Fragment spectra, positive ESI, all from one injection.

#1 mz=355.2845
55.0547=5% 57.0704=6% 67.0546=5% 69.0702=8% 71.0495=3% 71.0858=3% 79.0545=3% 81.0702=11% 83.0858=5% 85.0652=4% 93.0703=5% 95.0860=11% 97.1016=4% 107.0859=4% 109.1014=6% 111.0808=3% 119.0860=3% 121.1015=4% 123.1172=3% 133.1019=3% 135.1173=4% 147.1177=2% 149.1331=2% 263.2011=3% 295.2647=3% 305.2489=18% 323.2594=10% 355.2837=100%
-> Ion formula C21H39O4+; adduct and structure open. Confidence 1.00. Retention 436 s.
Peak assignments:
m/z 55.0547 C4H7+
m/z 57.0704 C4H9+
m/z 67.0546 C5H7+
m/z 69.0702 C5H9+
m/z 71.0495 C4H7O+
m/z 71.0858 C5H11+
m/z 79.0545 C6H7+
m/z 81.0702 C6H9+
m/z 83.0858 C6H11+
m/z 85.0652 C5H9O+
m/z 93.0703 C7H9+
m/z 95.0860 C7H11+
m/z 97.1016 C7H13+
m/z 107.0859 C8H11+
m/z 109.1014 C8H13+
m/z 111.0808 C7H11O+
m/z 119.0860 C9H11+
m/z 121.1015 C9H13+
m/z 123.1172 C9H15+
m/z 133.1019 C10H13+
m/z 135.1173 C10H15+
m/z 147.1177 C11H15+
m/z 149.1331 C11H17+
m/z 355.2837 C21H39O4+ precursor

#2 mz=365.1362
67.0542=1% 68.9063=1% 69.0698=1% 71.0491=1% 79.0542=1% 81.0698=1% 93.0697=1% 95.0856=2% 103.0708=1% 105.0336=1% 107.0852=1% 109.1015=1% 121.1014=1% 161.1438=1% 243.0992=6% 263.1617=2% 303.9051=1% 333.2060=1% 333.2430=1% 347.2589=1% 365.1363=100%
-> Tentative composition C20H22NaO5+. Confidence 0.74. Retention 335 s.
Peak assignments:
m/z 67.0542 C5H7+
m/z 69.0698 C5H9+
m/z 71.0491 C4H7O+
m/z 79.0542 C6H7+
m/z 81.0698 C6H9+
m/z 93.0697 C7H9+
m/z 95.0856 C7H11+
m/z 105.0336 C7H5O+
m/z 107.0852 C8H11+
m/z 109.1015 C8H13+
m/z 121.1014 C9H13+
m/z 243.0992 C13H16NaO3+ (loss of C7H6O2)
m/z 365.1363 C20H22NaO5+ precursor

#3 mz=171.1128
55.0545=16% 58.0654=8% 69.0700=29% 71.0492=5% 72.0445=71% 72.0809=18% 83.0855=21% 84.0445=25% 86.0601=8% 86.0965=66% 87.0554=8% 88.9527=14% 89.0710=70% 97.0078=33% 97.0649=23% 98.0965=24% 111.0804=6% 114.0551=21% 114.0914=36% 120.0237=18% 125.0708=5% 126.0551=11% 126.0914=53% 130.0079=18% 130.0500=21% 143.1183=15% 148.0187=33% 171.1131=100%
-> C8H15N2O2+; most likely C8H14N2O2 as [M+H]+. No structure assigned. Confidence 0.70. Retention 376 s.
Peak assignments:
m/z 55.0545 C4H7+ (loss of C4H8N2O2)
m/z 58.0654 C3H8N+ (loss of C5H7NO2)
m/z 69.0700 C5H9+ (loss of C3H6N2O2)
m/z 71.0492 C4H7O+ (loss of C4H8N2O)
m/z 72.0445 C3H6NO+ (loss of C5H9NO)
m/z 72.0809 C4H10N+ (loss of C4H5NO2)
m/z 83.0855 C6H11+ (loss of C2H4N2O2)
m/z 84.0445 C4H6NO+ (loss of C4H9NO)
m/z 86.0601 C4H8NO+ (loss of C4H7NO)
m/z 86.0965 C5H12N+ (loss of C3H3NO2)
m/z 87.0554 C3H7N2O+ (loss of C5H8O)
m/z 89.0710 C3H9N2O+ (loss of C5H6O)
m/z 97.0649 C6H9O+ (loss of C2H6N2O)
m/z 98.0965 C6H12N+ (loss of C2H3NO2)
m/z 111.0804 C7H11O+ (loss of CH4N2O)
m/z 114.0551 C5H8NO2+ (loss of C3H7N)
m/z 114.0914 C6H12NO+ (loss of C2H3NO)
m/z 125.0708 C6H9N2O+ (loss of C2H6O)
m/z 126.0551 C6H8NO2+ (loss of C2H7N)
m/z 126.0914 C7H12NO+ (loss of CH3NO)
m/z 143.1183 C7H15N2O+ (loss of CO)
m/z 171.1131 C8H15N2O2+ precursor

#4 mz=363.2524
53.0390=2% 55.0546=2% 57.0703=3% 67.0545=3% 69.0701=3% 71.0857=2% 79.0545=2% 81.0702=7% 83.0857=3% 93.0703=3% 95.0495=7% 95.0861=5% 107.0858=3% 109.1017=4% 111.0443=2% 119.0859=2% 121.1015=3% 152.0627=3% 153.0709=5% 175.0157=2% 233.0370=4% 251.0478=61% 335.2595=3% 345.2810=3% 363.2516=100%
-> Tentative composition C22H35O4+. The call may need more than this one scan. Retention 432 s.

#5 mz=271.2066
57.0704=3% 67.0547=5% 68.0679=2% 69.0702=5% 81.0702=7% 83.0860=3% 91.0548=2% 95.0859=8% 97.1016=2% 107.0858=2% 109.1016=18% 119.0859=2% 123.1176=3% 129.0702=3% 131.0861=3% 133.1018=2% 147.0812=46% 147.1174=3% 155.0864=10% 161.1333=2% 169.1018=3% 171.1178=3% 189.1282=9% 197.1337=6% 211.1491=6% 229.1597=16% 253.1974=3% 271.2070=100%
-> C19H27O+; most likely C19H26O as [M+H]+. No structure assigned. Confidence 0.78. Retention 434 s.
Peak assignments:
m/z 57.0704 C4H9+
m/z 67.0547 C5H7+
m/z 69.0702 C5H9+
m/z 81.0702 C6H9+ (loss of C13H18O)
m/z 83.0860 C6H11+ (loss of C13H16O)
m/z 91.0548 C7H7+ (loss of C12H20O)
m/z 95.0859 C7H11+ (loss of C12H16O)
m/z 97.1016 C7H13+ (loss of C12H14O)
m/z 107.0858 C8H11+ (loss of C11H16O)
m/z 109.1016 C8H13+ (loss of C11H14O)
m/z 119.0859 C9H11+ (loss of C10H16O)
m/z 123.1176 C9H15+ (loss of C10H12O)
m/z 129.0702 C10H9+ (loss of C9H18O)
m/z 131.0861 C10H11+ (loss of C9H16O)
m/z 133.1018 C10H13+ (loss of C9H14O)
m/z 147.0812 C10H11O+ (loss of C9H16)
m/z 147.1174 C11H15+ (loss of C8H12O)
m/z 155.0864 C12H11+ (loss of C7H16O)
m/z 161.1333 C12H17+ (loss of C7H10O)
m/z 169.1018 C13H13+ (loss of C6H14O)
m/z 171.1178 C13H15+ (loss of C6H12O)
m/z 189.1282 C13H17O+ (loss of C6H10)
m/z 211.1491 C16H19+ (loss of C3H8O)
m/z 271.2070 C19H27O+ precursor
Chance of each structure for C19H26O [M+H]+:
0.18 CC(C)c1ccc2c(c1)C(=O)CC1C(C)CCCC21C (in silico)
0.05 1,1,4a-trimethyl-7-propan-2-yl-3,4-dihydro-2H-fluoren-9-ol, CC(C)c1ccc2c(c1)C(O)=C1C(C)(C)CCCC12C
0.77 none of these

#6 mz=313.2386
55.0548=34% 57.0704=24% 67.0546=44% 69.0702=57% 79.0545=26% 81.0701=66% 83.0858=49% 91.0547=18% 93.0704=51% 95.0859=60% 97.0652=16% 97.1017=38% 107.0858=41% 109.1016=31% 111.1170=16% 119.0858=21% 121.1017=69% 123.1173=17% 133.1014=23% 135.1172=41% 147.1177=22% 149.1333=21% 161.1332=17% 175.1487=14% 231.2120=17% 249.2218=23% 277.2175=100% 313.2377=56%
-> Ion formula C18H33O4+; adduct and structure open. Confidence 1.00. Retention 422 s.
Peak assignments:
m/z 55.0548 C4H7+
m/z 57.0704 C4H9+
m/z 67.0546 C5H7+
m/z 69.0702 C5H9+
m/z 79.0545 C6H7+
m/z 81.0701 C6H9+
m/z 83.0858 C6H11+
m/z 91.0547 C7H7+
m/z 93.0704 C7H9+
m/z 95.0859 C7H11+
m/z 97.0652 C6H9O+
m/z 97.1017 C7H13+
m/z 107.0858 C8H11+
m/z 109.1016 C8H13+
m/z 111.1170 C8H15+
m/z 119.0858 C9H11+ (loss of C9H22O4)
m/z 121.1017 C9H13+ (loss of C9H20O4)
m/z 123.1173 C9H15+ (loss of C9H18O4)
m/z 133.1014 C10H13+ (loss of C8H20O4)
m/z 135.1172 C10H15+ (loss of C8H18O4)
m/z 147.1177 C11H15+ (loss of C7H18O4)
m/z 149.1333 C11H17+ (loss of C7H16O4)
m/z 161.1332 C12H17+ (loss of C6H16O4)
m/z 249.2218 C17H29O+ (loss of CH2O2 + H2O)
m/z 313.2377 C18H33O4+ precursor

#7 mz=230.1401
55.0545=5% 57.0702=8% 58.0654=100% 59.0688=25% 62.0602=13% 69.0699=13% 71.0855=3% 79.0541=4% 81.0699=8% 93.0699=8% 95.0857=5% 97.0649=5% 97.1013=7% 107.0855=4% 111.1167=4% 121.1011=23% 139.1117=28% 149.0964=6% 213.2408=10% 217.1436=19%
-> Tentative composition C12H16N5+. The call may need more than this one scan. Confidence 0.73. Retention 241 s.
Peak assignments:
m/z 55.0545 C4H7+ (loss of C8H9N5)
m/z 57.0702 C4H9+ (loss of C8H7N5)
m/z 58.0654 C3H8N+ (loss of C9H8N4)
m/z 69.0699 C5H9+ (loss of C7H7N5)
m/z 81.0699 C6H9+ (loss of C6H7N5)
m/z 93.0699 C7H9+ (loss of C5H7N5)
m/z 95.0857 C7H11+ (loss of C5H5N5)
m/z 97.1013 C7H13+ (loss of C5H3N5)
m/z 121.1011 C9H13+ (loss of C3H3N5)

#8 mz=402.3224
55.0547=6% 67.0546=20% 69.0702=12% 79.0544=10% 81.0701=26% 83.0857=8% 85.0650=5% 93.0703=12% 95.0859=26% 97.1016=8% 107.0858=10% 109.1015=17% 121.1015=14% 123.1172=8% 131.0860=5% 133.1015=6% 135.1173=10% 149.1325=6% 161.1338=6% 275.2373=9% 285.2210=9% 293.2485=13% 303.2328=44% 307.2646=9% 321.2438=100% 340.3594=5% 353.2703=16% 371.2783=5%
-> C22H44NO5+; most likely C22H40O5 as [M+NH4]+. No structure assigned. Confidence 0.98. Retention 438 s.
Peak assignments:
m/z 55.0547 C4H7+
m/z 67.0546 C5H7+
m/z 69.0702 C5H9+
m/z 79.0544 C6H7+
m/z 81.0701 C6H9+
m/z 83.0857 C6H11+
m/z 85.0650 C5H9O+
m/z 93.0703 C7H9+
m/z 95.0859 C7H11+
m/z 97.1016 C7H13+
m/z 107.0858 C8H11+
m/z 109.1015 C8H13+
m/z 121.1015 C9H13+
m/z 123.1172 C9H15+
m/z 131.0860 C10H11+
m/z 133.1015 C10H13+
m/z 135.1173 C10H15+
m/z 149.1325 C11H17+
m/z 275.2373 C19H31O+ (loss of C3H13NO4)
m/z 285.2210 C20H29O+ (loss of C2H15NO4)
m/z 293.2485 C19H33O2+ (loss of C3H11NO3)
m/z 303.2328 C20H31O2+ (loss of C2H13NO3)
m/z 371.2783 C21H39O5+ (loss of CH5N)

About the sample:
Source given for the study: community of bacterial strains
Mass spectrometer: Q Exactive Plus
Extract: ethyl acetate
Setting: sponge outer cup
Medium: marine broth
Material: bacterial culture ethyl acetate extract
Method: Q Exactive Plus, C18, positive mode
Data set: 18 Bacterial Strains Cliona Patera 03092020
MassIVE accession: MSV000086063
